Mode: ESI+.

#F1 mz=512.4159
ABUNDANT [50-100%]: 89.0597 [C4H9O2+]
LESS ABUNDANT [15-50%]: 133.0858 [C6H13O3+], 85.1012 [C6H13+]
LOW ABUNDANCE [0-15%]: 495.3892 [C26H55O8+], 177.1119 [C8H17O4+], 327.2011 [C14H31O8+], 87.0441 [C4H7O2+], 257.2469 [C16H33O2+], 117.0909 [C6H13O2+], 97.1011 [C7H13+], 301.2735, 99.1168, 239.1486, 111.1167, 221.1381, 83.0856, 107.0702, 113.1324
[M+NH4]+ of C26H54O8; probably Dodecylheptaglycol, CCCCCCCCCCCCOCCOCCOCCOCCOCCOCCOCCO or a near isomer. Class: Organooxygen compounds. Observed at 6.5 min.
Possible structures for C26H54O8 [M+NH4]+ (probability): Dodecylheptaglycol, CCCCCCCCCCCCOCCOCCOCCOCCOCCOCCOCCO, p=0.70; other, p=0.30

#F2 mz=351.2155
ABUNDANT [50-100%]: 259.1689 [C17H23O2+]
LESS ABUNDANT [15-50%]: 221.1169 [C13H17O3+], 287.1634 [C18H23O3+]
LOW ABUNDANCE [0-15%]: 179.1064 [C11H15O2+], 85.0647 [C5H9O+], 93.0699 [C7H9+], 139.0752 [C8H11O2+], 179.0703 [C10H11O3+], 99.0802 [C6H11O+], 123.0438 [C7H7O2+], 305.1726, 167.1065 [C10H15O2+], 95.0853 [C7H11+], 207.1015 [C12H15O3+], 219.1373 [C14H19O2+], 83.0855, 153.0905, 193.1224
Likely formula C20H30O5 ([M+H]+, ion C20H31O5+). This scan alone may not settle the call. Observed at 6.3 min.

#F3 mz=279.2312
ABUNDANT [50-100%]: 81.0699 [C6H9+], 95.0854 [C7H11+], 279.2320 [C18H31O2+ precursor], 121.1011 [C9H13+], 93.0697 [C7H9+], 135.1165 [C10H15+], 107.0855 [C8H11+]
LESS ABUNDANT [15-50%]: 109.1011 [C8H13+], 233.2260 [C17H29+], 261.2213 [C18H29O+], 79.0543 [C6H7+], 83.0855 [C6H11+], 149.1322 [C11H17+], 123.1166 [C9H15+], 243.2104 [C18H27+], 127.1116 [C8H15O+], 97.1010 [C7H13+], 145.1008 [C11H13+]
Probably FA 18:3, C18H30O2, as [M+H]+. Observed at 6.5 min.

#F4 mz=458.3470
ABUNDANT [50-100%]: 121.0646 [C8H9O+], 89.0596, 315.1796 [C16H27O6+], 133.0856, 165.0907 [C10H13O2+]
LESS ABUNDANT [15-50%]: 85.1012 [C6H13+], 441.3200 [C25H45O6+], 247.2052 [C17H27O+], 291.2311, 209.1169 [C12H17O3+]
LOW ABUNDANCE [0-15%]: 93.0698 [C7H9+], 147.0801 [C10H11O+], 177.1121, 227.1277 [C12H19O4+], 91.0540 [C7H7+], 87.0438 [C4H7O2+], 163.1111, 271.1533
Tentatively CCCCCCCCCc1ccc(OCCOCCOCCOCCOCCO)cc1 or a related isomer (C25H44O6, [M+NH4]+). Observed at 6.4 min.
Possible structures for C25H44O6 [M+NH4]+ (probability): CCCCCCC(C)(C)c1ccc(OCCOCCOCCOCCOCCO)cc1, p=0.28; CCCCCCCCCc1ccc(OCCOCCOCCOCCOCCO)cc1, p=0.14; other, p=0.58

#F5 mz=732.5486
ABUNDANT [50-100%]: 89.0596 [C4H9O2+]
LESS ABUNDANT [15-50%]: 133.0857 [C6H13O3+], 85.1011 [C6H13+]
LOW ABUNDANCE [0-15%]: 87.0440 [C4H7O2+], 177.1119 [C8H17O4+], 117.0909 [C6H13O2+], 257.2474 [C16H33O2+], 732.5530 [C36H78NO13+ precursor], 97.1009, 301.2737, 83.0857, 715.5153, 111.1169, 99.1167, 131.0703, 175.0962, 107.0699, 113.1324
Tentatively CCCCCCCCCCCCOCCOCCOCCOCCOCCOCCOCCOCCOCCOCCOCCOCCO or a related isomer (C36H74O13, [M+NH4]+). Class: Organooxygen compounds. Observed at 6.5 min.
Possible structures for C36H74O13 [M+NH4]+ (probability): CCCCCCCCCCCCOCCOCCOCCOCCOCCOCCOCCOCCOCCOCCOCCOCCO, p=0.55; other, p=0.45

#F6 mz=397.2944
ABUNDANT [50-100%]: 121.0646 [C8H9O+], 89.0596
LESS ABUNDANT [15-50%]: 165.0908 [C10H13O2+], 271.1539 [C14H23O5+], 85.1011 [C6H13+], 133.0859
LOW ABUNDANCE [0-15%]: 93.0698 [C7H9+], 247.2052 [C17H27O+], 209.1177 [C12H17O3+], 147.0802 [C10H11O+], 291.2319 [C19H31O2+], 91.0541 [C7H7+], 95.0488, 95.0851, 177.1116, 103.0542, 227.1281, 119.0852
Tentatively nonoxynol 4, CCCCCCCCCc1ccc(OCCOCCOCCOCCO)cc1 or a related isomer (C23H40O5, [M+H]+). Observed at 6.4 min.
Possible structures for C23H40O5 [M+H]+ (probability): CCCCCCC(C)(C)c1ccc(OCCOCCOCCOCCO)cc1, p=0.25; nonoxynol 4, CCCCCCCCCc1ccc(OCCOCCOCCOCCO)cc1, p=0.19; other, p=0.56

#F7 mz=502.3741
ABUNDANT [50-100%]: 89.0596, 121.0646 [C8H9O+], 133.0856
LESS ABUNDANT [15-50%]: 165.0907 [C10H13O2+], 359.2061 [C18H31O7+], 291.2310, 247.2052 [C17H27O+], 485.3462 [C27H49O7+], 85.1012 [C6H13+]
LOW ABUNDANCE [0-15%]: 177.1118, 147.0802 [C10H11O+], 209.1167 [C12H17O3+], 93.0699 [C7H9+], 149.0960 [C10H13O+], 87.0440 [C4H7O2+], 135.0801, 177.1272, 91.0541
Tentatively CCCCCCCCCc1ccc(OCCOCCOCCOCCOCCOCCO)cc1 or a related isomer (C27H48O7, [M+NH4]+). Class: Benzene and substituted derivatives. Observed at 6.4 min.
Possible structures for C27H48O7 [M+NH4]+ (probability): CCCCCCC(C)(C)c1ccc(OCCOCCOCCOCCOCCOCCO)cc1, p=0.21; CCCCCCCCCc1ccc(OCCOCCOCCOCCOCCOCCO)cc1, p=0.14; other, p=0.65

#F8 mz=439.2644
ABUNDANT [50-100%]: 439.2662 [C22H40NaO7+ precursor]
LESS ABUNDANT [15-50%]: 239.1254 [C11H20NaO4+]
LOW ABUNDANCE [0-15%]: 89.0597 [C4H9O2+], 422.3563, 201.1483 [C11H21O3+], 85.1012 [C6H13+], 133.0856 [C6H13O3+], 295.1512 [C14H24NaO5+], 127.1117 [C8H15O+], 239.1487 [C10H23O6+], 95.0853 [C7H11+], 109.1010 [C8H13+], 107.0853 [C8H11+], 279.2324 [C18H31O2+], 81.0700 [C6H9+], 134.0891, 90.0631, 121.1009 [C9H13+]
Likely formula C22H40O7 ([M+Na]+, ion C22H40NaO7+). This ion alone may not settle the call. Observed at 6.5 min.

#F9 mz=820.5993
ABUNDANT [50-100%]: 89.0596 [C4H9O2+]
LESS ABUNDANT [15-50%]: 133.0857 [C6H13O3+], 85.1011 [C6H13+]
LOW ABUNDANCE [0-15%]: 87.0439 [C4H7O2+], 177.1120 [C8H17O4+], 117.0908 [C6H13O2+], 820.6037 [C40H86NO15+ precursor], 257.2469 [C16H33O2+], 97.1011 [C7H13+], 131.0702, 301.2725, 111.1167, 175.0961, 99.1164, 107.0702, 161.1169, 83.0858, 135.1011
Likely formula C40H82O15 ([M+NH4]+, ion C40H86NO15+). Observed at 6.4 min.
Possible structures for C40H82O15 [M+NH4]+ (probability): CCCCCCCCCCCCOCCOCCOCCOCCOCCOCCOCCOCCOCCOCCOCCOCCOCCOCCO, p=0.30; other, p=0.70

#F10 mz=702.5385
ABUNDANT [50-100%]: 89.0597 [C4H9O2+], 133.0858 [C6H13O3+]
LESS ABUNDANT [15-50%]: 85.1012 [C6H13+]
LOW ABUNDANCE [0-15%]: 177.1123 [C8H17O4+], 87.0441 [C4H7O2+], 103.0389 [C4H7O3+], 117.0911 [C6H13O2+], 685.5159, 702.5318 [C35H76NO12+ precursor], 97.1013, 113.1324, 503.3071, 315.2881, 221.1385, 99.1169, 83.0854, 111.1169, 271.2623
Likely formula C35H72O12 ([M+NH4]+, ion C35H76NO12+). Class: Organooxygen compounds. Observed at 6.5 min.
Possible structures for C35H72O12 [M+NH4]+ (probability): CCCCCCCCCCCCCOCCOCCOCCOCCOCCOCCOCCOCCOCCOCCOCCO, p=0.47; CC(C)CCCCCCCCCCOCCOCCOCCOCCOCCOCCOCCOCCOCCOCCOCCO, p=0.04; other, p=0.49

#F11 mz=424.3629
ABUNDANT [50-100%]: 89.0597
LESS ABUNDANT [15-50%]: 133.0858, 407.3362 [C22H47O6+], 85.1012 [C6H13+]
LOW ABUNDANCE [0-15%]: 239.1487 [C10H23O6+], 177.1120, 257.2473, 151.0963, 97.1012, 107.0702, 195.1224, 99.1167, 83.0855, 111.1167, 87.0440, 117.0909, 113.1320, 301.2740
[M+NH4]+ of C22H46O6; probably Laureth-5, CCCCCCCCCCCCOCCOCCOCCOCCOCCO or a near isomer. Class: Organooxygen compounds. Observed at 6.6 min.
Possible structures for C22H46O6 [M+NH4]+ (probability): Laureth-5, CCCCCCCCCCCCOCCOCCOCCOCCOCCO, p=0.82; other, p=0.18

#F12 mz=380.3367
ABUNDANT [50-100%]: 89.0597
LESS ABUNDANT [15-50%]: 363.3102 [C20H43O5+], 133.0858, 195.1225 [C8H19O5+], 85.1012 [C6H13+]
LOW ABUNDANCE [0-15%]: 177.1120, 151.0965 [C6H15O4+], 107.0702 [C4H11O3+], 257.2472, 97.1012, 99.1168, 111.1168, 83.0856, 87.0441
[M+NH4]+ of C20H42O5; probably 3,6,9,12-Tetraoxatetracosan-1-ol, CCCCCCCCCCCCOCCOCCOCCOCCO or a near isomer. Class: Organooxygen compounds. Observed at 6.6 min.
Possible structures for C20H42O5 [M+NH4]+ (probability): 3,6,9,12-Tetraoxatetracosan-1-ol, CCCCCCCCCCCCOCCOCCOCCOCCO, p=0.83; 2-[2-[2-[2-(3-methylundecoxy)ethoxy]ethoxy]ethoxy]ethanol, CCCCCCCCC(C)CCOCCOCCOCCOCCO, p=0.06; other, p=0.11

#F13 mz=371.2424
ABUNDANT [50-100%]: 115.0864, 282.2786, 109.1010 [C8H13+], 95.0854 [C7H11+]
LESS ABUNDANT [15-50%]: 189.1119 [C9H17O4+], 155.1063 [C9H15O2+], 137.0959 [C9H13O+], 97.1012 [C7H13+], 125.0959, 116.0706, 99.0806 [C6H11O+], 93.0698 [C7H9+], 227.1279 [C12H19O4+], 135.1165 [C10H15+], 163.1112 [C11H15O+], 119.0853 [C9H11+]
LOW ABUNDANCE [0-15%]: 145.1009 [C11H13+], 81.0701 [C6H9+]
Best ion formula, uncertain: C20H35O6+. Observed at 6.4 min.

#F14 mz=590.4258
ABUNDANT [50-100%]: 89.0596
LESS ABUNDANT [15-50%]: 133.0857, 121.0646 [C8H9O+], 247.2053 [C17H27O+], 291.2314 [C19H31O2+], 85.1012 [C6H13+], 165.0907 [C10H13O2+]
LOW ABUNDANCE [0-15%]: 147.0802 [C10H11O+], 87.0440 [C4H7O2+], 573.3986 [C31H57O9+], 177.1122, 149.0959 [C10H13O+], 93.0697 [C7H9+], 163.1115 [C11H15O+], 447.2579 [C22H39O9+], 135.0803, 209.1165 [C12H17O3+], 91.0540 [C7H7+]
Tentatively CCCCCCCCCc1ccc(OCCOCCOCCOCCOCCOCCOCCOCCO)cc1 or a related isomer (C31H56O9, [M+NH4]+). Observed at 6.4 min.
Possible structures for C31H56O9 [M+NH4]+ (probability): CCCCCCCCCc1ccc(OCCOCCOCCOCCOCCOCCOCCOCCO)cc1, p=0.30; CCCCCCC(C)(C)c1ccc(OCCOCCOCCOCCOCCOCCOCCOCCO)cc1, p=0.20; other, p=0.50

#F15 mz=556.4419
ABUNDANT [50-100%]: 89.0597 [C4H9O2+]
LESS ABUNDANT [15-50%]: 133.0858 [C6H13O3+], 85.1012 [C6H13+]
LOW ABUNDANCE [0-15%]: 177.1119 [C8H17O4+], 539.4150 [C28H59O9+], 257.2475 [C16H33O2+], 87.0441 [C4H7O2+], 371.2264 [C16H35O9+], 117.0908 [C6H13O2+], 301.2735, 97.1011, 99.1168, 111.1167, 83.0857, 556.4411 [C28H62NO9+ precursor], 221.1384, 169.1950, 113.1325
Tentatively Octaethylene glycol monododecyl ether, CCCCCCCCCCCCOCCOCCOCCOCCOCCOCCOCCOCCO or a related isomer (C28H58O9, [M+NH4]+). Observed at 6.6 min.
Possible structures for C28H58O9 [M+NH4]+ (probability): Octaethylene glycol monododecyl ether, CCCCCCCCCCCCOCCOCCOCCOCCOCCOCCOCCOCCO, p=0.58; other, p=0.42

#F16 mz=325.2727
ABUNDANT [50-100%]: 95.0854 [C7H11+], 81.0699 [C6H9+], 109.1011 [C8H13+], 279.2313 [C18H31O2+]
LESS ABUNDANT [15-50%]: 121.1010 [C9H13+], 107.0855 [C8H11+], 93.0697 [C7H9+], 83.0856 [C6H11+], 99.0804 [C6H11O+], 135.1165 [C10H15+], 97.1009 [C7H13+], 147.1166 [C11H15+], 261.2200 [C18H29O+], 125.0955, 85.1011 [C6H13+], 79.0542 [C6H7+], 119.0855 [C9H11+], 123.1165 [C9H15+]
Likely formula C20H36O3 ([M+H]+, ion C20H37O3+). Class: Fatty Acyls. Observed at 6.4 min.

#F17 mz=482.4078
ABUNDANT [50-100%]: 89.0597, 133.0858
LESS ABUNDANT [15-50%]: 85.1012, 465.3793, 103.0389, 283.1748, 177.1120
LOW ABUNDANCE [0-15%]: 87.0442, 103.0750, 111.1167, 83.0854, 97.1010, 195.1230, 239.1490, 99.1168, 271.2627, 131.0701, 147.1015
Fragments with one fitting formula: 133.0858 C6H13O3+, 103.0750 C5H11O2+, 103.0389 C4H7O3+, 89.0597 C4H9O2+, 87.0442 C4H7O2+, 85.1012 C6H13+. Commonly read as 133.0858 (polyethylene glycol unit), 89.0597 (polyethylene glycol unit), though other structures fit. No confident formula. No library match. Observed at 6.6 min.

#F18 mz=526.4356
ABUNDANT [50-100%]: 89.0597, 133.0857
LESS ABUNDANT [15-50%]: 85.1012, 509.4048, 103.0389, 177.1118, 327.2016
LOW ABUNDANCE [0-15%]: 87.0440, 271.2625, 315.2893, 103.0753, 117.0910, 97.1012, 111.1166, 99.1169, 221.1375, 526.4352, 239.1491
Fragments with one fitting formula: 133.0857 C6H13O3+, 103.0389 C4H7O3+, 89.0597 C4H9O2+, 87.0440 C4H7O2+, 85.1012 C6H13+. Commonly read as 133.0857 (polyethylene glycol unit), 89.0597 (polyethylene glycol unit), though other structures fit. No confident formula. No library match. Observed at 6.6 min.

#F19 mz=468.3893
ABUNDANT [50-100%]: 89.0597
LESS ABUNDANT [15-50%]: 133.0857, 85.1012 [C6H13+], 451.3625 [C24H51O7+]
LOW ABUNDANCE [0-15%]: 177.1119, 283.1748 [C12H27O7+], 257.2475 [C16H33O2+], 117.0909 [C6H13O2+], 195.1224 [C8H19O5+], 97.1012, 99.1165, 87.0442, 301.2743, 239.1497, 141.1637, 83.0856, 111.1167, 213.2214
Likely formula C24H50O7 ([M+NH4]+, ion C24H54NO7+). Class: Organooxygen compounds. Observed at 6.6 min.
Possible structures for C24H50O7 [M+NH4]+ (probability): Hexaethylene glycol monododecyl ether, CCCCCCCCCCCCOCCOCCOCCOCCOCCOCCO, p=0.38; CCCCCCCCCCC(C)OCCOCCOCCOCCOCCOCCO (in silico), p=0.05; other, p=0.57

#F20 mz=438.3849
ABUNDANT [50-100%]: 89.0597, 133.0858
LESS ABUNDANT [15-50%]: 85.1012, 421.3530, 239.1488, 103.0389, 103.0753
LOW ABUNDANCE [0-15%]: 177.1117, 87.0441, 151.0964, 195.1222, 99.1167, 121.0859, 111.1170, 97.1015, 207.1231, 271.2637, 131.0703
Fragments with one fitting formula: 151.0964 C6H15O4+, 133.0858 C6H13O3+, 103.0753 C5H11O2+, 103.0389 C4H7O3+, 89.0597 C4H9O2+, 87.0441 C4H7O2+, 85.1012 C6H13+. Commonly read as 133.0858 (polyethylene glycol unit), 89.0597 (polyethylene glycol unit), though other structures fit. No confident formula. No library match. Observed at 6.6 min.

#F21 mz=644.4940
ABUNDANT [50-100%]: 89.0597 [C4H9O2+]
LESS ABUNDANT [15-50%]: 133.0858 [C6H13O3+], 85.1012 [C6H13+]
LOW ABUNDANCE [0-15%]: 177.1120 [C8H17O4+], 87.0441 [C4H7O2+], 117.0908 [C6H13O2+], 257.2473 [C16H33O2+], 627.4666 [C32H67O11+], 97.1012, 301.2737, 644.4922 [C32H70NO11+ precursor], 131.0703, 111.1166, 221.1379, 459.2769, 99.1167, 213.2210, 283.1759
Tentatively CCCCCCCCCCCCOCCOCCOCCOCCOCCOCCOCCOCCOCCOCCO or a related isomer (C32H66O11, [M+NH4]+). Observed at 6.5 min.
Possible structures for C32H66O11 [M+NH4]+ (probability): CCCCCCCCCCCCOCCOCCOCCOCCOCCOCCOCCOCCOCCOCCO, p=0.67; CC(C)CC(C)CC(CC(C)C)OCCOCCOCCOCCOCCOCCOCCOCCOCCOCCO, p=0.03; other, p=0.30

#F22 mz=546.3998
ABUNDANT [50-100%]: 89.0596, 133.0857
LESS ABUNDANT [15-50%]: 121.0646 [C8H9O+], 247.2052 [C17H27O+], 291.2312 [C19H31O2+], 85.1011 [C6H13+], 165.0907 [C10H13O2+], 529.3724 [C29H53O8+]
LOW ABUNDANCE [0-15%]: 403.2316 [C20H35O8+], 147.0803 [C10H11O+], 177.1119, 87.0440 [C4H7O2+], 209.1168 [C12H17O3+], 149.0960 [C10H13O+], 335.2572, 93.0699 [C7H9+], 135.0803, 163.1112
Tentatively CCCCCCCCCc1ccc(OCCOCCOCCOCCOCCOCCOCCO)cc1 or a related isomer (C29H52O8, [M+NH4]+). Observed at 6.4 min.
Possible structures for C29H52O8 [M+NH4]+ (probability): CCCCCCCCCc1ccc(OCCOCCOCCOCCOCCOCCOCCO)cc1, p=0.22; CCCCCCC(C)(C)c1ccc(OCCOCCOCCOCCOCCOCCOCCO)cc1, p=0.18; other, p=0.60

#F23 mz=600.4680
ABUNDANT [50-100%]: 89.0597 [C4H9O2+]
LESS ABUNDANT [15-50%]: 133.0858 [C6H13O3+], 85.1012 [C6H13+]
LOW ABUNDANCE [0-15%]: 177.1119 [C8H17O4+], 583.4413 [C30H63O10+], 257.2472 [C16H33O2+], 117.0909 [C6H13O2+], 87.0441 [C4H7O2+], 301.2737 [C18H37O3+], 600.4665 [C30H66NO10+ precursor], 97.1012 [C7H13+], 415.2537, 111.1167, 221.1384, 99.1168, 83.0855, 213.2212, 169.1948
Tentatively CCCCCCCCCCOCC(C)OCC(C)OCCOCCOCCOCCOCCOCCOCCO or a related isomer (C30H62O10, [M+NH4]+). Class: Organooxygen compounds. Observed at 6.5 min.
Possible structures for C30H62O10 [M+NH4]+ (probability): CCCCCCCCCCOCC(C)OCC(C)OCCOCCOCCOCCOCCOCCOCCO, p=0.50; Polidocanol, CCCCCCCCCCCCOCCOCCOCCOCCOCCOCCOCCOCCOCCO, p=0.03; other, p=0.47

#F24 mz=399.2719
ABUNDANT [50-100%]: 125.0960, 97.1011 [C7H13+], 399.2728 [C22H39O6+ precursor]
LESS ABUNDANT [15-50%]: 127.1116 [C8H15O+], 107.0854 [C8H11+], 217.1433 [C11H21O4+], 135.0804, 109.1011 [C8H13+], 153.0909 [C9H13O2+], 83.0856 [C6H11+]
LOW ABUNDANCE [0-15%]: 79.0544 [C6H7+], 93.0698 [C7H9+], 81.0699 [C6H9+], 171.1017 [C9H15O3+], 171.1380 [C10H19O2+], 310.2823, 111.0804 [C7H11O+], 117.0697
Best ion formula, uncertain: C22H39O6+. This scan alone may not settle the call. Observed at 6.5 min.

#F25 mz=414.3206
ABUNDANT [50-100%]: 271.1536 [C14H23O5+], 121.0645 [C8H9O+]
LESS ABUNDANT [15-50%]: 89.0596, 165.0907 [C10H13O2+], 85.1011 [C6H13+], 133.0856
LOW ABUNDANCE [0-15%]: 209.1167 [C12H17O3+], 93.0697 [C7H9+], 397.2948 [C23H41O5+], 247.2050, 291.2318, 147.0802 [C10H11O+], 183.1017 [C10H15O3+], 177.1119, 95.0490, 227.1270, 91.0541, 149.0957
Likely formula C23H40O5 ([M+NH4]+, ion C23H44NO5+). Observed at 6.4 min.
Possible structures for C23H40O5 [M+NH4]+ (probability): CCCCCCC(C)(C)c1ccc(OCCOCCOCCOCCO)cc1, p=0.30; other, p=0.70

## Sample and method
Species named by the depositors: Homo sapiens
Acquired on: Q Exactive
Material: surface swab
Setting: house
Extract: ethanol
Study: Homechem LCMS data
Keywords: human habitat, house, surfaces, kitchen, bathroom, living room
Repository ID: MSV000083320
